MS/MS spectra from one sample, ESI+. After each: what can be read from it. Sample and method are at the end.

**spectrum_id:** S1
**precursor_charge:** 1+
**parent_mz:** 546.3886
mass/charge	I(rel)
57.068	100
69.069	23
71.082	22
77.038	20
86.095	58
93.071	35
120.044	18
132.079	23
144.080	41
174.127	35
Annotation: Low-mass fragments fit 93.071 C7H9+, 86.095 C5H12N+, 69.069 C5H9+. Possible markers: 86.095 (leucine or isoleucine immonium). Observed at 2.7 min.

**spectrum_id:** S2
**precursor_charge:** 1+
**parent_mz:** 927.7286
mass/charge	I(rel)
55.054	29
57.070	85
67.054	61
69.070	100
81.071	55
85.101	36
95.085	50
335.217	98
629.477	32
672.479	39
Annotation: Best ion formula, uncertain: C55H100NaO9+. Observed at 3.4 min.

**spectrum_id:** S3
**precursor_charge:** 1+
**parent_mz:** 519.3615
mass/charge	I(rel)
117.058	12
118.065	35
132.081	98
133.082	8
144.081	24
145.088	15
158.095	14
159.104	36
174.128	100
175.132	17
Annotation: Low-mass fragments fit 132.081 C9H10N+. Observed at 2.7 min.

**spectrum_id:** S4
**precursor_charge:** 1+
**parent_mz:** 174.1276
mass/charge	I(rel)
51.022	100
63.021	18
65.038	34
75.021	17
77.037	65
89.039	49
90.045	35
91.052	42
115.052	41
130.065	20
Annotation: Tentatively 2,2,4-Trimethyl-1,2-dihydroquinoline, CC1=CC(C)(C)Nc2ccccc21 (C12H15N, [M+H]+). Estimated probability 0.55. Observed at 2.8 min.
Possible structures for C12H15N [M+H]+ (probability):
  2,2,4-Trimethyl-1,2-dihydroquinoline, CC1=CC(C)(C)Nc2ccccc21, p=0.55
  something else, p=0.45

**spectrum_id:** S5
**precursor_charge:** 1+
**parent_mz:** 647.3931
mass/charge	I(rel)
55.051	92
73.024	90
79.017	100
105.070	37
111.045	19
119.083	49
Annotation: Low-mass fragments fit 111.045 C6H7O2+, 105.070 C8H9+. Observed at 3.1 min.

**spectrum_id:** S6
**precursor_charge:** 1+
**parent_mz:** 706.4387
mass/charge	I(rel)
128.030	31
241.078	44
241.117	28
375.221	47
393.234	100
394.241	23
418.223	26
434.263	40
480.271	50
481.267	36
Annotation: Ion C34H61N5NaO9+, likely [M+Na]+ of C34H61N5O9; structure open. This ion alone may not settle the call. Estimated probability 0.87. Observed at 2.5 min.

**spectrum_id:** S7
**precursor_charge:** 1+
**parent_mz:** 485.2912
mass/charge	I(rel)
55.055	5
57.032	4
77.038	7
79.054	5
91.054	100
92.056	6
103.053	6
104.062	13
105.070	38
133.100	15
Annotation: Likely CCCc1ccc(C2OC(C(O)CO)C3OC(c4ccc(CCC)cc4)OC(CCC)C3O2)cc1 (C29H40O6, [M+H]+). Estimated probability 0.76. Observed at 2.6 min.
Possible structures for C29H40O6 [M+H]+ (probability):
  CCCc1ccc(C2OC(C(O)CO)C3OC(c4ccc(CCC)cc4)OC(CCC)C3O2)cc1, p=0.76
  something else, p=0.24

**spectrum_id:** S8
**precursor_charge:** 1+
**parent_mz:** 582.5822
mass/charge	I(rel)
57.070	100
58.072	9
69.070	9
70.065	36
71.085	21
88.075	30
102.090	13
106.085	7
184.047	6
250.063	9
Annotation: Low-mass fragments fit 88.075 C4H10NO+, 70.065 C4H8N+, 57.070 C4H9+. Possible markers: 70.065 (proline immonium). Candidate ion formulas, none certain: C37H76NO3+ (score 0.72, explains 81%). Top candidate: [M+H]+ of C37H75NO3. Observed at 3.5 min.

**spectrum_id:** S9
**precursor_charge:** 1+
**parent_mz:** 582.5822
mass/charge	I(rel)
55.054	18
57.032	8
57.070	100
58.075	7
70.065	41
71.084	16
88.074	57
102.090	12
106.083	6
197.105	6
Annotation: Low-mass fragments fit 88.074 C4H10NO+, 70.065 C4H8N+, 57.070 C4H9+. Possible markers: 70.065 (proline immonium). Candidate ion formulas, none certain: C37H76NO3+ (score 0.69, explains 74%). Top candidate: [M+H]+ of C37H75NO3. Observed at 2.9 min.

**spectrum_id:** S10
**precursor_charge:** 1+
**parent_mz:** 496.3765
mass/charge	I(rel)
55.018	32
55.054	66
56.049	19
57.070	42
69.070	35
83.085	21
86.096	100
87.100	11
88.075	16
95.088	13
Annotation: Low-mass fragments fit 86.096 C5H12N+, 57.070 C4H9+, 55.054 C4H7+. Possible markers: 86.096 (leucine or isoleucine immonium). Candidate ion formulas, none certain: C32H50NO3+ (score 0.54, explains 83%); C25H55NO6P+ (score 0.10, explains 83%). Observed at 2.7 min.

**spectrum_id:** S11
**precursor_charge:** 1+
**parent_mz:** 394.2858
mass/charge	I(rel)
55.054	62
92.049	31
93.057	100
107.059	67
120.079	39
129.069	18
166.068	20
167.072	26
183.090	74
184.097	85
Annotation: Low-mass fragments fit 55.054 C4H7+. Observed at 2.6 min.

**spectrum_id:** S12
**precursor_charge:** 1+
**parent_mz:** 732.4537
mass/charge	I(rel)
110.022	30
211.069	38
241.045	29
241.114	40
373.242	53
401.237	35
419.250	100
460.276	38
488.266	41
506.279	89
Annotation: Candidate ion formulas, none certain: C41H67NO8P+ (score 0.10, explains 100%). Observed at 2.5 min.

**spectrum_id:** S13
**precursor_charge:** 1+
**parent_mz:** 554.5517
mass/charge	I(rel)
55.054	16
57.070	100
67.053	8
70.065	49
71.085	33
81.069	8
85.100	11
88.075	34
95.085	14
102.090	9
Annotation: Best ion formula, uncertain: C35H72NO3+. Estimated probability 0.88. Observed at 3.5 min.

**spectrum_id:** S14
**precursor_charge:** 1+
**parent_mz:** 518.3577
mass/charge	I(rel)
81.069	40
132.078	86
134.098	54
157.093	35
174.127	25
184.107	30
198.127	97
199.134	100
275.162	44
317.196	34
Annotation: Best ion formula, uncertain: C27H53NO6P+. This ion alone may not settle the call. Estimated probability 0.73. Observed at 2.7 min.

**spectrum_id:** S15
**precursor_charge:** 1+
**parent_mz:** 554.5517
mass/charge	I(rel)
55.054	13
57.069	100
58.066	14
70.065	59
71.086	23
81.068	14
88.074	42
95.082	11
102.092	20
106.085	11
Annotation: Best ion formula, uncertain: C35H72NO3+. Estimated probability 0.88. Observed at 2.9 min.

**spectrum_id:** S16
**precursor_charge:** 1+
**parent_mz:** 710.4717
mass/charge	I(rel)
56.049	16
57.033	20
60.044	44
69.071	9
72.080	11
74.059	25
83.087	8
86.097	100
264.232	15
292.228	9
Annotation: Low-mass fragments fit 86.097 C5H12N+, 74.059 C3H8NO+, 60.044 C2H6NO+. Possible markers: 86.097 (leucine or isoleucine immonium). Observed at 2.5 min.

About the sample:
Sample origin: Antarctic bacteria
Acquired on: Agilent QTOF
Dataset: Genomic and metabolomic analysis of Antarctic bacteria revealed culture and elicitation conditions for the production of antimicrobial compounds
Tags: Metabolome, Antarctic, Bacteria
